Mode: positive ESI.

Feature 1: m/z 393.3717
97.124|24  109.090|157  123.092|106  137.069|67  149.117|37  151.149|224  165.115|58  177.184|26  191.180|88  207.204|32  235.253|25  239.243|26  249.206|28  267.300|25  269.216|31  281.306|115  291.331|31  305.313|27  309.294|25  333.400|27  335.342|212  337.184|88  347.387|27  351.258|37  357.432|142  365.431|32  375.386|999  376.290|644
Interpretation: Ion formula probably C26H49O2+. This scan alone may not settle the call. Much of the strong signal is not assigned to this ion. It comes off at 1785 s.

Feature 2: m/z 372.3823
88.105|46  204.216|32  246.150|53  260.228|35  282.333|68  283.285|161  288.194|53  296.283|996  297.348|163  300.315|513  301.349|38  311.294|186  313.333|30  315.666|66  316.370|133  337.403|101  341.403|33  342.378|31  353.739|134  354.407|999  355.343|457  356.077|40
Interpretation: Ion formula probably C23H50NO2+. It comes off at 1792 s.

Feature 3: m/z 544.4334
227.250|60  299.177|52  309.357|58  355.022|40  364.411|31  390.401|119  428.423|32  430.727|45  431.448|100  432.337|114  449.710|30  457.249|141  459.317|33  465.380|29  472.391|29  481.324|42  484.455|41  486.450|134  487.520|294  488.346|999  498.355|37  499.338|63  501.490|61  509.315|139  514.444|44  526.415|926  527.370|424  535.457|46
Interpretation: Ion formula probably C34H58NO4+. This scan alone may not settle the call. Much of the strong signal is not assigned to this ion. It comes off at 1795 s.

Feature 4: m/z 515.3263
347.140|167 [C19H24O4P+ (C12H24 lost)]  403.203|999 [C23H32O4P+ (C8H16 lost)]  459.265|448 [C27H40O4P+ (C4H8 lost)]  515.327|63 [precursor]
Interpretation: Likely formula C31H47O4P ([M+H]+, ion C31H48O4P+). Estimated probability 0.85. It comes off at 1796 s.

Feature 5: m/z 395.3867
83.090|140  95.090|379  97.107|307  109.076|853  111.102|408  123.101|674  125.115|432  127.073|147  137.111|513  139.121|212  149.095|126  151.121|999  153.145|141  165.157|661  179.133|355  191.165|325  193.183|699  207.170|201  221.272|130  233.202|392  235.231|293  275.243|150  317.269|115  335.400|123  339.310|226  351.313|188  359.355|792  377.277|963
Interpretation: Composition C26H51O2+; not identified further. This scan alone may not settle the call. Much of the strong signal is not assigned to this ion. It comes off at 1798 s.

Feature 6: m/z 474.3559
332.195|22  418.309|29  419.248|135  457.557|160  458.323|999 [C28H44NO4+ (CH4 lost)]  458.937|21
Interpretation: Ion formula probably C29H48NO4+. This scan alone may not settle the call. Estimated probability 0.77. It comes off at 1800 s.

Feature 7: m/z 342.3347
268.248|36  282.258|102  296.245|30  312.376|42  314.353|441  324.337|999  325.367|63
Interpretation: Ion formula probably C21H44NO2+. Much of the strong signal is not assigned to this ion. It comes off at 1801 s.

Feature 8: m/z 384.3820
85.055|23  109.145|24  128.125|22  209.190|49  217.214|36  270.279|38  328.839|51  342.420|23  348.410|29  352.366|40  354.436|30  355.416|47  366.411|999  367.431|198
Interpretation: Ion formula probably C24H50NO2+. Much of the strong signal is not assigned to this ion. It comes off at 1809 s.

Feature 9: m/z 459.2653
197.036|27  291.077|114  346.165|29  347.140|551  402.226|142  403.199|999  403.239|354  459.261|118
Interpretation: Tentative formulas, best first: C29H35N2O3+ (score 0.20, explains 79%). It comes off at 1817 s.

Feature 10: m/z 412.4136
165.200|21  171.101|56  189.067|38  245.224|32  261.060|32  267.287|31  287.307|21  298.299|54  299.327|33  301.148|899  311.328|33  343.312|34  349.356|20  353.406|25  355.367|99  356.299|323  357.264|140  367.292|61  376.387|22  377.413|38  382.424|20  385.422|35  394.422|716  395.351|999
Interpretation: Ion formula probably C26H54NO2+. Much of the strong signal is not assigned to this ion. It comes off at 1820 s.

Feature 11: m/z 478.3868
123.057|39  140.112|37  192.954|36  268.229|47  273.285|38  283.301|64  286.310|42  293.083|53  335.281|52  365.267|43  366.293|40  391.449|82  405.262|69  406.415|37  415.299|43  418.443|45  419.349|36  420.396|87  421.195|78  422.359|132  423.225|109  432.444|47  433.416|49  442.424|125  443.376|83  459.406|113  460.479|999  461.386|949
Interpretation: Ion formula probably C29H52NO4+. It comes off at 1826 s.

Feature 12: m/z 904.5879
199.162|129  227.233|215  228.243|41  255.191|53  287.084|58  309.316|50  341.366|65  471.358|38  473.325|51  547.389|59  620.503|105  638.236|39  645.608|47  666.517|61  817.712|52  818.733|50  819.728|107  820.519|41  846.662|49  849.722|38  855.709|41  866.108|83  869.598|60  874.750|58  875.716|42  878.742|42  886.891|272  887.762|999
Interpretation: Ion formula probably C47H87NO13P+. Much of the strong signal is not assigned to this ion. It comes off at 1827 s.

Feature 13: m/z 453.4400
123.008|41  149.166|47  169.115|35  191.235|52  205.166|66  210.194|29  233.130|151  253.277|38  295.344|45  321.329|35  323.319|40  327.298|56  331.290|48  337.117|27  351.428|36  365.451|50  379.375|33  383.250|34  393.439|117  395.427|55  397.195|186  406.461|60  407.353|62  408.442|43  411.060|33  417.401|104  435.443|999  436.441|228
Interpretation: Composition C28H57N2O2+; not identified further. This scan alone may not settle the call. Much of the strong signal is not assigned to this ion. It comes off at 1828 s.

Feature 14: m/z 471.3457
95.085|320 [C7H11+]  107.085|217 [C8H11+]  109.101|682 [C8H13+]  121.101|251 [C9H13+]  123.117|502 [C9H15+]  135.080|263 [C9H11O+]  135.117|225 [C10H15+]  139.075|286 [C8H11O2+]  149.096|281 [C10H13O+]  149.132|203 [C11H17+]  151.148|313 [C11H19+]  153.091|360 [C9H13O2+]  163.148|707 [C12H19+]  165.163|866 [C12H21+]  177.091|153 [C11H13O2+]  179.143|142 [C12H19O+]  181.158|215 [C12H21O+]  187.148|290 [C14H19+]  191.143|365 [C13H19O+]  205.158|734 [C14H21O+]  207.138|234 [C13H19O2+]  209.153|999 [C13H21O2+]  215.143|183 [C15H19O+]  233.153|802 [C15H21O2+]  247.169|226 [C16H23O2+]  251.164|489 [C15H23O3+]  345.206|182 [C21H29O4+ (C9H18 lost)]  415.239|204
Interpretation: Likely formula C30H46O4 ([M+H]+, ion C30H47O4+). Estimated probability 0.81. It comes off at 1832 s.

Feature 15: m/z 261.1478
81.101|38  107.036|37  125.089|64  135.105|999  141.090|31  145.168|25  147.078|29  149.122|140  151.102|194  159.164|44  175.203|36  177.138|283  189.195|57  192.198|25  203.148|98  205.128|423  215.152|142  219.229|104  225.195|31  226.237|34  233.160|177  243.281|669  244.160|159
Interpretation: Ion formula probably C16H21O3+. This scan alone may not settle the call. Much of the strong signal is not assigned to this ion. It comes off at 1834 s.

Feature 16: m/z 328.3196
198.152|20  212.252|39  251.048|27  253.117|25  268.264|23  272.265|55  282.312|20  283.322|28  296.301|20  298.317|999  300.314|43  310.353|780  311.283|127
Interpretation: Ion formula probably C20H42NO2+. This scan alone may not settle the call. Much of the strong signal is not assigned to this ion. It comes off at 1837 s.

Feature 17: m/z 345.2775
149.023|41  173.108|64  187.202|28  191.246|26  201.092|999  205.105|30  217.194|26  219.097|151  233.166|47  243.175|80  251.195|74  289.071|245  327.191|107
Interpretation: Composition C23H37O2+; not identified further. This scan alone may not settle the call. Much of the strong signal is not assigned to this ion. It comes off at 1839 s.

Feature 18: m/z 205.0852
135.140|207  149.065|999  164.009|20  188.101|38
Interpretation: Ion formula probably C12H13O3+. This scan alone may not settle the call. Much of the strong signal is not assigned to this ion. It comes off at 1840 s.

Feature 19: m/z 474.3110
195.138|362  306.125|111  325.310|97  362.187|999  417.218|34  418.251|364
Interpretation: Tentative formulas, best first: C28H45NO3P+ (score 0.16, explains 90%). It comes off at 1840 s.

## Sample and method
Sample origin: Homo sapiens
Mass spectrometer: LTQ Orbitrap Velos
Extract: MPLEx chloroform phase (lipids)
Method: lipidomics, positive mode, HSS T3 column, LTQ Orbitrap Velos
Time: 0 h
Material: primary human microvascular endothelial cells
Treatment: mock infection
Dataset: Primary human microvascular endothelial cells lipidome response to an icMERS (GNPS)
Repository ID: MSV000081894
